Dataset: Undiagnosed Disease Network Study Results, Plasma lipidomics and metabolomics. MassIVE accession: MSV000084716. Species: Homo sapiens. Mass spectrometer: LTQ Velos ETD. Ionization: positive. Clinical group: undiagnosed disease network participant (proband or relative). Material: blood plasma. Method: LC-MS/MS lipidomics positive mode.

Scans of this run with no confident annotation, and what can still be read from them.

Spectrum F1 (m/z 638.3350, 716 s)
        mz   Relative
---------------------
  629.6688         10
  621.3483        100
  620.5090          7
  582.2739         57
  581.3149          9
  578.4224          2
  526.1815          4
Tentative composition C33H54NO7P2+. This ion alone may not settle the call. Some main peaks are unassigned, so the spectrum may be mixed.

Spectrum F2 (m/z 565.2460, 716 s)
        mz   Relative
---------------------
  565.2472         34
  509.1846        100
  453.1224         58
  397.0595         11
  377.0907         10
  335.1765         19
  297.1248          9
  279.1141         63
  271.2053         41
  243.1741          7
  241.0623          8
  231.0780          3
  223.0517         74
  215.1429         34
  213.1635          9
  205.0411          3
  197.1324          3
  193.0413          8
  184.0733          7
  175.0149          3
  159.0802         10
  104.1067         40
Tentative composition C29H43O7P2+. (p = 0.58).
Annotated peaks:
- m/z 159.0802 C11H11O+
- m/z 213.1635 C16H21+
- m/z 215.1429 C15H19O+
- m/z 223.0517 C11H12O3P+
- m/z 241.0623 C11H14O4P+
- m/z 243.1741 C17H23O+
- m/z 271.2053 C19H27O+
- m/z 279.1141 C15H20O3P+
- m/z 297.1248 C15H22O4P+
- m/z 335.1765 C19H28O3P+
- m/z 377.0907 C15H23O7P2+
- m/z 397.0595 C17H19O7P2+
- m/z 453.1224 C21H27O7P2+
- m/z 509.1846 C25H35O7P2+ (C4H8 lost)
- m/z 565.2472 C29H43O7P2+ (precursor)

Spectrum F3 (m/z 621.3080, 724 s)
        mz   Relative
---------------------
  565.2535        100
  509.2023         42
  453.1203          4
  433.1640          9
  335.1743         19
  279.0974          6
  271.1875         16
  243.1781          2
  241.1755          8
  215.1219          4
The ion is C33H51O7P2+. A better scan would help confirm this. Some main peaks are unassigned, so the spectrum may be mixed.

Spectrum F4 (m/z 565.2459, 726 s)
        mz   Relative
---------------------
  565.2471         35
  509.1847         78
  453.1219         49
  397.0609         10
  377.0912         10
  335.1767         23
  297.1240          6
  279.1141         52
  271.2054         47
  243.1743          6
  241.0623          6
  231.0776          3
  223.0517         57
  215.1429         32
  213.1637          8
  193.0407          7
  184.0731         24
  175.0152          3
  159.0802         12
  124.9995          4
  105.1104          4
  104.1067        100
Precursor loses C4H8 to 509.1847. Small ions: 104.1067 C5H14NO+. Formula: undetermined. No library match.

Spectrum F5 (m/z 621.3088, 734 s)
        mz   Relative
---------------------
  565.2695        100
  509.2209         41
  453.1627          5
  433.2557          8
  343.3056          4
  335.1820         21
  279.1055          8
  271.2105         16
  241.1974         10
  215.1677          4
The ion is C33H51O7P2+. A better scan would help confirm this. Some main peaks are unassigned, so the spectrum may be mixed.

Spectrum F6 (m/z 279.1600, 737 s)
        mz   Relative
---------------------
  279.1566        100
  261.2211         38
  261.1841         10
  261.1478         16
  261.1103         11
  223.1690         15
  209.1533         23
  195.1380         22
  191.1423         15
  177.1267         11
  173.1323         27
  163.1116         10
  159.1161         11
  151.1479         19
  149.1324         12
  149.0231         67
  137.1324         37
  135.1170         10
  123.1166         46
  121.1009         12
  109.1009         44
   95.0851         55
Small ions: 173.1323 C13H17+, 163.1116 C11H15O+, 159.1161 C12H15+, 151.1479 C11H19+, 149.1324 C11H17+, 137.1324 C10H17+, 135.1170 C10H15+, 123.1166 C9H15+, 121.1009 C9H13+, 109.1009 C8H13+, 95.0851 C7H11+. Formula: undetermined. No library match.

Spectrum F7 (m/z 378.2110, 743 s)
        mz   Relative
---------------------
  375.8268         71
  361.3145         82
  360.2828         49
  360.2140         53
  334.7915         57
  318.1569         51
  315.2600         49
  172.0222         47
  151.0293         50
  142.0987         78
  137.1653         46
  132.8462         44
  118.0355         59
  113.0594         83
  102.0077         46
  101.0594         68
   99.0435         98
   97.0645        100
Tentative composition C17H32NO8+. A better scan would help confirm this.

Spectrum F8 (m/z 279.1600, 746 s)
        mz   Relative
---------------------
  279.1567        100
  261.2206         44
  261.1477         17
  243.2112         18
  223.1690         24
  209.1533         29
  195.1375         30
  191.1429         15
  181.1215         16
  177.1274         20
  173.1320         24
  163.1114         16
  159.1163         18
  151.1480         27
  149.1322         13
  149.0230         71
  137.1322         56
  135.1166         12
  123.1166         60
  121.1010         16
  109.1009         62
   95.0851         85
Small ions: 173.1320 C13H17+, 163.1114 C11H15O+, 159.1163 C12H15+, 151.1480 C11H19+, 149.1322 C11H17+, 137.1322 C10H17+, 135.1166 C10H15+, 123.1166 C9H15+, 121.1010 C9H13+, 109.1009 C8H13+, 95.0851 C7H11+. Formula: undetermined. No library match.
